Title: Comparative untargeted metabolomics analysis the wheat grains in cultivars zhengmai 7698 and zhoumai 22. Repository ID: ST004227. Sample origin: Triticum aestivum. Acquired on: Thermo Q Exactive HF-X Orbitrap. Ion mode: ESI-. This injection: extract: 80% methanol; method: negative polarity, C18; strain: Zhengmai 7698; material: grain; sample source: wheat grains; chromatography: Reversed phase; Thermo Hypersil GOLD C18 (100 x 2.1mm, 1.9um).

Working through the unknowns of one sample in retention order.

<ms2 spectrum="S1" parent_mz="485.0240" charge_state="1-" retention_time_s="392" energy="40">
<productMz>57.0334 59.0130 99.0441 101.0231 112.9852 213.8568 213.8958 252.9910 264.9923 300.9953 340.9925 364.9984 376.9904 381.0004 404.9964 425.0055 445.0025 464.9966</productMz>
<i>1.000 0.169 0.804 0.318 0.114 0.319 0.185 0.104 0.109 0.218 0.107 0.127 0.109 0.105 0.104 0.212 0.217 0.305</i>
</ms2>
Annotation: Unassigned. The spectrum may be mixed.

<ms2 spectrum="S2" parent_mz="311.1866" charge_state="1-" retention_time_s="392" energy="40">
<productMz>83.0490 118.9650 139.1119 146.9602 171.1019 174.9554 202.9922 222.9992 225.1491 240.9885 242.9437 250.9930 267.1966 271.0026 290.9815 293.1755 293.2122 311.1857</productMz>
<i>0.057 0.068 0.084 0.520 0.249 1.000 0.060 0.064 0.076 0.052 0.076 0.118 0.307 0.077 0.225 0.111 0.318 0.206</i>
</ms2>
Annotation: Tentative composition C17H27O5-. This ion alone may not settle the call. The spectrum may be mixed.

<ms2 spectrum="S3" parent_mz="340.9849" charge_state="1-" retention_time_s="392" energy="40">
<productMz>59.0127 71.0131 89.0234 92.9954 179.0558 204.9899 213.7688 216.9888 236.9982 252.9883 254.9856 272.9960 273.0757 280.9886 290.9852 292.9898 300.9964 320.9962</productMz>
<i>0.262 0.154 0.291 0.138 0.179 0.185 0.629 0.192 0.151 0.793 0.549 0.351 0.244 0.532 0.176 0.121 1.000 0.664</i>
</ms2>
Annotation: Not annotated. The spectrum may be mixed.

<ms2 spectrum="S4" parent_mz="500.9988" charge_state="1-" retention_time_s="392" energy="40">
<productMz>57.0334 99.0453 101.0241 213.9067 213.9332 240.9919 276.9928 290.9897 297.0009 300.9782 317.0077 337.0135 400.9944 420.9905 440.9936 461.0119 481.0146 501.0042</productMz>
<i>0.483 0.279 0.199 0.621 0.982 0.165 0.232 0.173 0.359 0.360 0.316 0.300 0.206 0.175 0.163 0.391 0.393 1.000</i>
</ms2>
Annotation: Not annotated. The spectrum may be mixed.

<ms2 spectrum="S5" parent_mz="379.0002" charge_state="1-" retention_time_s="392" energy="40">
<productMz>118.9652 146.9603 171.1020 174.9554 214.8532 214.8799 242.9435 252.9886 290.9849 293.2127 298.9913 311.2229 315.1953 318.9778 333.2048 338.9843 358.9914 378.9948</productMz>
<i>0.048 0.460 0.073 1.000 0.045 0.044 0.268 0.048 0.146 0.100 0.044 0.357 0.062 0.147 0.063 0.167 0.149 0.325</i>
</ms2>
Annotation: Likely inorganic or metal-containing ion. The spectrum may be mixed.

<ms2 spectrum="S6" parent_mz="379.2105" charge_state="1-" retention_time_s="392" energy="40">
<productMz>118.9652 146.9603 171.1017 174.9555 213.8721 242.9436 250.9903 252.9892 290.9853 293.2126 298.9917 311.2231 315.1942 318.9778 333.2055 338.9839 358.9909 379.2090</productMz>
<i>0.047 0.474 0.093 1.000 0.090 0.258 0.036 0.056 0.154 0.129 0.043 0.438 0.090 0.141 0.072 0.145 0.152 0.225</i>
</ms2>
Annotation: Ion formula C19H32NaO6-; adduct and structure open. This ion alone may not settle the call. Some main peaks are unassigned, so the spectrum may be mixed. The spectrum may be mixed.

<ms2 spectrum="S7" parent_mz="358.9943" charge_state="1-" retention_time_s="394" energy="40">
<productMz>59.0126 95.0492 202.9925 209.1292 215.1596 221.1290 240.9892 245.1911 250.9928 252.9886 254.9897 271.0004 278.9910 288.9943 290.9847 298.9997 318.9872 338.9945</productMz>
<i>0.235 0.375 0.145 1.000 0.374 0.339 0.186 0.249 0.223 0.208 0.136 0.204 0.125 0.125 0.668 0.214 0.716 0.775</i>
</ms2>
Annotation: Unknown. The spectrum may be mixed.

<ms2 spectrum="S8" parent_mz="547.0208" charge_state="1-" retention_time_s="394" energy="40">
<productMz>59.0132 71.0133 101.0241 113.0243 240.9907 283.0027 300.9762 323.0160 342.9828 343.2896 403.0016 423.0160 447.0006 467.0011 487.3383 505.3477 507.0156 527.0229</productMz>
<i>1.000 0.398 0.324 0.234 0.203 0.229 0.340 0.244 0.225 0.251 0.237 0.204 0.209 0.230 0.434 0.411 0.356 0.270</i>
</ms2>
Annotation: Unassigned. The spectrum may be mixed.

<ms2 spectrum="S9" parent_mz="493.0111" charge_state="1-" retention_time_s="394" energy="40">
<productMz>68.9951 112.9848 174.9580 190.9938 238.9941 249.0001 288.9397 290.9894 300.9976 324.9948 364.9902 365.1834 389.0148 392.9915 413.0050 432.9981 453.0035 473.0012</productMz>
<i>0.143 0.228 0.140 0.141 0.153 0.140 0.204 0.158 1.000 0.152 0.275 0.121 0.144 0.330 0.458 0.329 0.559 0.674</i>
<ion>"CF3-" "C2F3O2-" "C6H3Cl2NO-•" "" "" "C9H6ClF2NO3-•" "" "" "" "" "C15H13Cl3FO3-" "" "" "C16H11Cl3F3N2-" "" "C19H13Cl3F3NO-•" "" "C20H14Cl3F2N2O3- loss of HF"</ion>
</ms2>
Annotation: Tentative composition C20H15Cl3F3N2O3-. The spectrum may be mixed.

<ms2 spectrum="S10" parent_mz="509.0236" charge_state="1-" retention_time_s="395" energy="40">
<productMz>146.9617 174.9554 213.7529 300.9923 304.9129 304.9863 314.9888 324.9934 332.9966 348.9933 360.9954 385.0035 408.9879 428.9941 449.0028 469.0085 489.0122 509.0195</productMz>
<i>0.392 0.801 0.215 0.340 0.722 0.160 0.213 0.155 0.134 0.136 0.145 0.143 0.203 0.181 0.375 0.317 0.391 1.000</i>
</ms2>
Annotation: Likely inorganic or metal-containing ion. This scan alone may not settle the call. The spectrum may be mixed.

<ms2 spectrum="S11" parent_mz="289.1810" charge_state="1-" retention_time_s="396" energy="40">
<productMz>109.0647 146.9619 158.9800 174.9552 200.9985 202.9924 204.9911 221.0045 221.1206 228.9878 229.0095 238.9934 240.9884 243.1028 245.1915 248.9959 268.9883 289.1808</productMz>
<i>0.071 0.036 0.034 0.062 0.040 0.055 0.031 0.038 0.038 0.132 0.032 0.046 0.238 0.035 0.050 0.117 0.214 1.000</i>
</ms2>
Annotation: Not annotated. The spectrum may be mixed.

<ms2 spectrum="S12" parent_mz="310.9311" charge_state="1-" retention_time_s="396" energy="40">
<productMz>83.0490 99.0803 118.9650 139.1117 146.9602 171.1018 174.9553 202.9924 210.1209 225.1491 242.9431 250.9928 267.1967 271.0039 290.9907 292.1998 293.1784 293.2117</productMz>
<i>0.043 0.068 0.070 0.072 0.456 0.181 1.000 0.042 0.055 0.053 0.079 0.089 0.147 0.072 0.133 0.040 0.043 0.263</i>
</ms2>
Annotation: No annotation. The spectrum may be mixed.

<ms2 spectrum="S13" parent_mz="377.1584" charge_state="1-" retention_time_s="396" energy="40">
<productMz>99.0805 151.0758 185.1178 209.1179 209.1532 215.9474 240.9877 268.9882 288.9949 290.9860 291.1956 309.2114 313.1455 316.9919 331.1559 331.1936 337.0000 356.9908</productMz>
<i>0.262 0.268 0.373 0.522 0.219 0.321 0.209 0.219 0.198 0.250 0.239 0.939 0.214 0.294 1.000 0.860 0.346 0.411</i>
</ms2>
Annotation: Ion formula C18H24F3O5-; adduct and structure open. This ion alone may not settle the call. Some main peaks are unassigned, so the spectrum may be mixed. The spectrum may be mixed.

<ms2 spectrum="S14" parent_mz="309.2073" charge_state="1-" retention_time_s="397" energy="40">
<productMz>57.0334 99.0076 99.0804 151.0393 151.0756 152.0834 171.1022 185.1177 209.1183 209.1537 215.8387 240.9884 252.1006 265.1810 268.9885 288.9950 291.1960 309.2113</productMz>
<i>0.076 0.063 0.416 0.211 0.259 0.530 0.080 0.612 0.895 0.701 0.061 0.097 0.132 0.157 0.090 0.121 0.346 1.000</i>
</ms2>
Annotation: No annotation.

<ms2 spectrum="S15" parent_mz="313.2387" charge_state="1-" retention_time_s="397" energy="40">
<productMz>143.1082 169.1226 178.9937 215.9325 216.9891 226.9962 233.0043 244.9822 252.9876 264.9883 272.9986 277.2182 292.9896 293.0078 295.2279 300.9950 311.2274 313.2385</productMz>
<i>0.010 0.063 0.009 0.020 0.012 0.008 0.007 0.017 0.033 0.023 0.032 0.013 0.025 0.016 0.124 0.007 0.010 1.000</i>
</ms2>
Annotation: No annotation.

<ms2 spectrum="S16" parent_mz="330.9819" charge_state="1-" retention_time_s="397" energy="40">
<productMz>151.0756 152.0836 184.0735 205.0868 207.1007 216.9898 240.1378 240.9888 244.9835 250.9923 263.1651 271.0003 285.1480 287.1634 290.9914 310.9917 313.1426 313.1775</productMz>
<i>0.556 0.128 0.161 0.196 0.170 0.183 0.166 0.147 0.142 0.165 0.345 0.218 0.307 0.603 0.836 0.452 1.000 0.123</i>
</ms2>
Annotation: Tentative composition C12H2F6NaO3-. This ion alone may not settle the call. The spectrum may be mixed.

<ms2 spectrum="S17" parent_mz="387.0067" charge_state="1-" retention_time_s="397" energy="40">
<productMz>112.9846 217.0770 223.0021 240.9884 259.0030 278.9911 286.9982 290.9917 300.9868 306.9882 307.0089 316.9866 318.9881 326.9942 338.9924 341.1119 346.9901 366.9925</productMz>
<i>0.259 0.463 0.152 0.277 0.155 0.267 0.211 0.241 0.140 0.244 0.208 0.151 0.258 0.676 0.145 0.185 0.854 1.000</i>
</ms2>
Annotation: Unknown. The spectrum may be mixed.

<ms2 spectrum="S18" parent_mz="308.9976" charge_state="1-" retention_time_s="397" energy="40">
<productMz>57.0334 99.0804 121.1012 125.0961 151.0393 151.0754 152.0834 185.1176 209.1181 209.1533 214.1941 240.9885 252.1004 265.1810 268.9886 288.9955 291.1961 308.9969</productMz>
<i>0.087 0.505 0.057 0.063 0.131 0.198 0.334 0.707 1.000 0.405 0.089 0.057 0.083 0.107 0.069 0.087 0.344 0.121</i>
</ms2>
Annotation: Not annotated. The spectrum may be mixed.

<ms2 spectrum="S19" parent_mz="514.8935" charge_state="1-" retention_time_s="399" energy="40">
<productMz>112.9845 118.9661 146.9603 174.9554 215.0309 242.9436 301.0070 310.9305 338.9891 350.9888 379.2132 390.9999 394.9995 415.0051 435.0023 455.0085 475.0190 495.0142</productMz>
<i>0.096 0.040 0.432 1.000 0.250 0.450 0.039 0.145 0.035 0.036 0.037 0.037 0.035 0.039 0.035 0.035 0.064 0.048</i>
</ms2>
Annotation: Likely inorganic or metal-containing ion. The spectrum may be mixed.

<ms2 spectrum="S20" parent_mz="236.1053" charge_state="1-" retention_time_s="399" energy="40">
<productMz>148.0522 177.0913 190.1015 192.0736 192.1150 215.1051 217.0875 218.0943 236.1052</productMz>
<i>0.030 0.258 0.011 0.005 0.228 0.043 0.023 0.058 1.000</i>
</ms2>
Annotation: Precursor loses CO2 to 192.1150. Candidate ion formulas, none certain: C10H19ClNO3- (score 0.12, explains 72%).

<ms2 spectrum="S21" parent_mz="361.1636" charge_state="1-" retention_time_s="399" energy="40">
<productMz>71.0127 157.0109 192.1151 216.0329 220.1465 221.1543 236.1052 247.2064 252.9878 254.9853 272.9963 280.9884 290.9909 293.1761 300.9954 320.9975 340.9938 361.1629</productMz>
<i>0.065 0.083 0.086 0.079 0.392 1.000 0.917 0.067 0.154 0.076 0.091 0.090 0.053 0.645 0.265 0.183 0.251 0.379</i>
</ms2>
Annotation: Ion formula C18H26NaO6-; adduct and structure open. This ion alone may not settle the call. The spectrum may be mixed.

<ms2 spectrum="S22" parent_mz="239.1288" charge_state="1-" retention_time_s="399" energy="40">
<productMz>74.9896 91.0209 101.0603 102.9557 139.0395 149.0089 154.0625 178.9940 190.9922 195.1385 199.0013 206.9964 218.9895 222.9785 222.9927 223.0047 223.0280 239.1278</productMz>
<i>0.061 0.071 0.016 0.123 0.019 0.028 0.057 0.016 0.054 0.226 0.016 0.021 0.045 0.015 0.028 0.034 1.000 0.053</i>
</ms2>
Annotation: Tentative composition C13H19O4-. This spectrum alone may not be enough to confirm it. Some main peaks are unassigned, so the spectrum may be mixed. The spectrum may be mixed.

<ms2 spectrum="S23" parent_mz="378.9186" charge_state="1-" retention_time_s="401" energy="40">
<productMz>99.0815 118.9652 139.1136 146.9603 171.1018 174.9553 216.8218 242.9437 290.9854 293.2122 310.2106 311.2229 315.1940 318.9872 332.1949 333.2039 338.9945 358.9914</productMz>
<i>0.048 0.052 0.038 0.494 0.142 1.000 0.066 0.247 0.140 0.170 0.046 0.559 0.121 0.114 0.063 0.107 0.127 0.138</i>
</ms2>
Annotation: Likely inorganic or metal-containing ion. This scan alone may not settle the call. The spectrum may be mixed.

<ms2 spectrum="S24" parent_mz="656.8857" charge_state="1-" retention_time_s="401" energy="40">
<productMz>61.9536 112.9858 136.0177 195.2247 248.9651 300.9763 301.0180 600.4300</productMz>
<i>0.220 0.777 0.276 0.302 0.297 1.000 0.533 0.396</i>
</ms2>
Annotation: Likely inorganic or metal-containing ion.

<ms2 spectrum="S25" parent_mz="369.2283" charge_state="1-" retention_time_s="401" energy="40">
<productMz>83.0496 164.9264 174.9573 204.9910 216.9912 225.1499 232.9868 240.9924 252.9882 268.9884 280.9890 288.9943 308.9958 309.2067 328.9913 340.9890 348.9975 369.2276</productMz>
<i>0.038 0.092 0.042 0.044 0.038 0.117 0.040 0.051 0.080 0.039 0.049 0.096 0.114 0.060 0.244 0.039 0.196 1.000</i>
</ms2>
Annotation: Not annotated. The spectrum may be mixed.
